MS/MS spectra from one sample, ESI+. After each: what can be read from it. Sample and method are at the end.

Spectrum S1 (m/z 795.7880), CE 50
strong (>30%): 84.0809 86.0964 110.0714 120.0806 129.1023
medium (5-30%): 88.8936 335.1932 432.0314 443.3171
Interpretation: Low-mass fragments fit 129.1023 C6H13N2O+, 120.0806 C8H10N+, 110.0714 C5H8N3+, 86.0964 C5H12N+, 84.0809 C5H10N+. Often a marker: 120.0806 (phenylalanine immonium), 110.0714 (histidine immonium), 86.0964 (leucine or isoleucine immonium); isomers are possible. Observed at 16.1 min.

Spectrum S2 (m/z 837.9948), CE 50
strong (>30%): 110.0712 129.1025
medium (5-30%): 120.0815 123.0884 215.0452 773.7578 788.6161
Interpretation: Low-mass fragments fit 129.1025 C6H13N2O+, 110.0712 C5H8N3+. Often a marker: 110.0712 (histidine immonium); isomers are possible. The spectrum may be mixed. Observed at 16.1 min.

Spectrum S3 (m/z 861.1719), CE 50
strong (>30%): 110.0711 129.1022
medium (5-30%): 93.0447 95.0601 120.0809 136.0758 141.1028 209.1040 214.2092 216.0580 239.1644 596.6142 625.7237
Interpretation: Low-mass fragments fit 136.0758 C8H10NO+, 129.1022 C6H13N2O+, 120.0809 C8H10N+, 110.0711 C5H8N3+, 95.0601 C5H7N2+, 93.0447 C5H5N2+. Often a marker: 120.0809 (phenylalanine immonium), 110.0711 (histidine immonium); isomers are possible. The spectrum may be mixed. Observed at 16.1 min.

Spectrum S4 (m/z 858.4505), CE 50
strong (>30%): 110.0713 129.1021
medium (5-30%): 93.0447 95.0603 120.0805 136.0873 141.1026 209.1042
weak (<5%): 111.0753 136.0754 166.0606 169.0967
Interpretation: Low-mass fragments fit 136.0873 C7H10N3+, 129.1021 C6H13N2O+, 120.0805 C8H10N+, 110.0713 C5H8N3+, 95.0603 C5H7N2+, 93.0447 C5H5N2+. Often a marker: 120.0805 (phenylalanine immonium), 110.0713 (histidine immonium); isomers are possible. Observed at 16.2 min.

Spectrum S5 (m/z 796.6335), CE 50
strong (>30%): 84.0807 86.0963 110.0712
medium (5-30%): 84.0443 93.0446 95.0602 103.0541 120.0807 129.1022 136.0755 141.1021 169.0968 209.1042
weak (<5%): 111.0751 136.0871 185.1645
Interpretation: Low-mass fragments fit 169.0968 C8H13N2O2+, 141.1021 C7H13N2O+, 136.0755 C8H10NO+, 129.1022 C6H13N2O+, 120.0807 C8H10N+, 110.0712 C5H8N3+, 103.0541 C8H7+, 95.0602 C5H7N2+, 93.0446 C5H5N2+, 86.0963 C5H12N+, 84.0807 C5H10N+, 84.0443 C4H6NO+. Often a marker: 120.0807 (phenylalanine immonium), 110.0712 (histidine immonium), 86.0963 (leucine or isoleucine immonium); isomers are possible. The spectrum may be mixed. Observed at 16.4 min.

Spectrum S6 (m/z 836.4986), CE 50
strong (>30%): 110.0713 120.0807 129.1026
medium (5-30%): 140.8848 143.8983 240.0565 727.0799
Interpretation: Low-mass fragments fit 129.1026 C6H13N2O+, 120.0807 C8H10N+, 110.0713 C5H8N3+. Often a marker: 120.0807 (phenylalanine immonium), 110.0713 (histidine immonium); isomers are possible. The spectrum may be mixed. Observed at 16.4 min.

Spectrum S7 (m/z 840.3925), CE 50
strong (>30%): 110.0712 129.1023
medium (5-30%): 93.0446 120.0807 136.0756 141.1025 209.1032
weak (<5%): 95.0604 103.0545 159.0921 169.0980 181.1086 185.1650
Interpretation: Low-mass fragments fit 141.1025 C7H13N2O+, 136.0756 C8H10NO+, 129.1023 C6H13N2O+, 120.0807 C8H10N+, 110.0712 C5H8N3+, 93.0446 C5H5N2+. Often a marker: 120.0807 (phenylalanine immonium), 110.0712 (histidine immonium); isomers are possible. The spectrum may be mixed. Observed at 16.5 min.

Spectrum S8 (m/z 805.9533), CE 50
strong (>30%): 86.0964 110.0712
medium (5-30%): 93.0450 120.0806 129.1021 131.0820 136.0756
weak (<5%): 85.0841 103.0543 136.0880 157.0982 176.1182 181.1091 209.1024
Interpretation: Low-mass fragments fit 136.0756 C8H10NO+, 129.1021 C6H13N2O+, 120.0806 C8H10N+, 110.0712 C5H8N3+, 93.0450 C5H5N2+, 86.0964 C5H12N+. Often a marker: 120.0806 (phenylalanine immonium), 110.0712 (histidine immonium), 86.0964 (leucine or isoleucine immonium); isomers are possible. The spectrum may be mixed. Observed at 16.5 min.

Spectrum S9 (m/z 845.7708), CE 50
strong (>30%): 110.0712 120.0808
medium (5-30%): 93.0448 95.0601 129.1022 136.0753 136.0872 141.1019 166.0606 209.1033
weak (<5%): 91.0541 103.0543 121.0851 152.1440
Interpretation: Low-mass fragments fit 166.0606 C7H8N3O2+, 141.1019 C7H13N2O+, 136.0872 C7H10N3+, 136.0753 C8H10NO+, 129.1022 C6H13N2O+, 120.0808 C8H10N+, 110.0712 C5H8N3+, 95.0601 C5H7N2+, 93.0448 C5H5N2+. Often a marker: 120.0808 (phenylalanine immonium), 110.0712 (histidine immonium); isomers are possible. The spectrum may be mixed. Observed at 16.5 min.

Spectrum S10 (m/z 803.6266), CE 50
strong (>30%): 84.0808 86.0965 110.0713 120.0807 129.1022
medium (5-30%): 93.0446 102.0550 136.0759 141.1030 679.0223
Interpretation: Low-mass fragments fit 136.0759 C8H10NO+, 129.1022 C6H13N2O+, 120.0807 C8H10N+, 110.0713 C5H8N3+, 102.0550 C4H8NO2+, 93.0446 C5H5N2+, 86.0965 C5H12N+, 84.0808 C5H10N+. Often a marker: 120.0807 (phenylalanine immonium), 110.0713 (histidine immonium), 86.0965 (leucine or isoleucine immonium); isomers are possible. The spectrum may be mixed. Observed at 16.5 min.

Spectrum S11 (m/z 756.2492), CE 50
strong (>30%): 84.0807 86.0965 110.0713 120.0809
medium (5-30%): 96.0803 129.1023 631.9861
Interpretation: Low-mass fragments fit 129.1023 C6H13N2O+, 120.0809 C8H10N+, 110.0713 C5H8N3+, 96.0803 C6H10N+, 86.0965 C5H12N+, 84.0807 C5H10N+. Often a marker: 120.0809 (phenylalanine immonium), 110.0713 (histidine immonium), 86.0965 (leucine or isoleucine immonium); isomers are possible. The spectrum may be mixed. Observed at 16.5 min.

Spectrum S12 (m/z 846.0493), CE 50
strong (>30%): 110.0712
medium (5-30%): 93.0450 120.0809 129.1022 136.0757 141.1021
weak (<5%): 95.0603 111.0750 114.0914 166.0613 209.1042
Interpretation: Low-mass fragments fit 141.1021 C7H13N2O+, 136.0757 C8H10NO+, 129.1022 C6H13N2O+, 120.0809 C8H10N+, 110.0712 C5H8N3+, 93.0450 C5H5N2+. Often a marker: 120.0809 (phenylalanine immonium), 110.0712 (histidine immonium); isomers are possible. Observed at 16.6 min.

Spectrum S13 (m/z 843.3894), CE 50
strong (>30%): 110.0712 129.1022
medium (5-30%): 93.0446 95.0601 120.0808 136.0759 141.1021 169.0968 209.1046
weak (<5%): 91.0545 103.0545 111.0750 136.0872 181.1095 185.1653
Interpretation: Low-mass fragments fit 169.0968 C8H13N2O2+, 141.1021 C7H13N2O+, 136.0759 C8H10NO+, 129.1022 C6H13N2O+, 120.0808 C8H10N+, 110.0712 C5H8N3+, 95.0601 C5H7N2+, 93.0446 C5H5N2+. Often a marker: 120.0808 (phenylalanine immonium), 110.0712 (histidine immonium); isomers are possible. The spectrum may be mixed. Observed at 16.6 min.

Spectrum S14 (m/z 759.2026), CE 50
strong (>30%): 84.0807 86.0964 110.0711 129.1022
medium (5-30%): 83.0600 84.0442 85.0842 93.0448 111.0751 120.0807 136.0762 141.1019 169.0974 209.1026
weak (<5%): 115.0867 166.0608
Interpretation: Low-mass fragments fit 169.0974 C8H13N2O2+, 141.1019 C7H13N2O+, 129.1022 C6H13N2O+, 120.0807 C8H10N+, 110.0711 C5H8N3+, 93.0448 C5H5N2+, 86.0964 C5H12N+, 84.0807 C5H10N+, 84.0442 C4H6NO+, 83.0600 C4H7N2+. Often a marker: 120.0807 (phenylalanine immonium), 110.0711 (histidine immonium), 86.0964 (leucine or isoleucine immonium); isomers are possible. The spectrum may be mixed. Observed at 16.6 min.

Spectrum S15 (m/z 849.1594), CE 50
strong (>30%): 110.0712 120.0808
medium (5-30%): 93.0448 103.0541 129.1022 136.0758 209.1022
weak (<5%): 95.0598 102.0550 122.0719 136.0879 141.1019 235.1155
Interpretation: Low-mass fragments fit 136.0758 C8H10NO+, 129.1022 C6H13N2O+, 120.0808 C8H10N+, 110.0712 C5H8N3+, 103.0541 C8H7+, 93.0448 C5H5N2+. Often a marker: 120.0808 (phenylalanine immonium), 110.0712 (histidine immonium); isomers are possible. Observed at 16.7 min.

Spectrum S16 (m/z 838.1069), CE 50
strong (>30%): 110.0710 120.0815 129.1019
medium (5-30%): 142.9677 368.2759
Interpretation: Low-mass fragments fit 129.1019 C6H13N2O+, 110.0710 C5H8N3+. Often a marker: 110.0710 (histidine immonium); isomers are possible. The spectrum may be mixed. Observed at 16.7 min.

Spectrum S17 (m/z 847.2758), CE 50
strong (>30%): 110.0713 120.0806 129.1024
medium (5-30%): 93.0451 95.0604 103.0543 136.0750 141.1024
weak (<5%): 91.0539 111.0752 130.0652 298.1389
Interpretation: Low-mass fragments fit 141.1024 C7H13N2O+, 129.1024 C6H13N2O+, 120.0806 C8H10N+, 110.0713 C5H8N3+, 103.0543 C8H7+, 95.0604 C5H7N2+, 93.0451 C5H5N2+. Often a marker: 120.0806 (phenylalanine immonium), 110.0713 (histidine immonium); isomers are possible. Observed at 16.7 min.

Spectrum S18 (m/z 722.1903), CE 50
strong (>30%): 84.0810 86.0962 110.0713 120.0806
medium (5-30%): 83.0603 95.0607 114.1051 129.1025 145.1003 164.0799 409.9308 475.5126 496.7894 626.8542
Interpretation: Low-mass fragments fit 129.1025 C6H13N2O+, 120.0806 C8H10N+, 110.0713 C5H8N3+, 95.0607 C5H7N2+, 86.0962 C5H12N+, 84.0810 C5H10N+, 83.0603 C4H7N2+. Often a marker: 120.0806 (phenylalanine immonium), 110.0713 (histidine immonium), 86.0962 (leucine or isoleucine immonium); isomers are possible. Candidate ion formulas, none certain: C26H37N5O17P+ (score 0.19, explains 68%). Observed at 16.7 min.

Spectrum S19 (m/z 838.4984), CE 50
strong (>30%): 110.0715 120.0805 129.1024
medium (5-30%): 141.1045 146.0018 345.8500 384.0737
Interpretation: Low-mass fragments fit 129.1024 C6H13N2O+, 120.0805 C8H10N+, 110.0715 C5H8N3+. Often a marker: 120.0805 (phenylalanine immonium), 110.0715 (histidine immonium); isomers are possible. The spectrum may be mixed. Observed at 16.8 min.

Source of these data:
Acquired on: Thermo Orbitrap Exploris 240
Run type: pooled QC
Sample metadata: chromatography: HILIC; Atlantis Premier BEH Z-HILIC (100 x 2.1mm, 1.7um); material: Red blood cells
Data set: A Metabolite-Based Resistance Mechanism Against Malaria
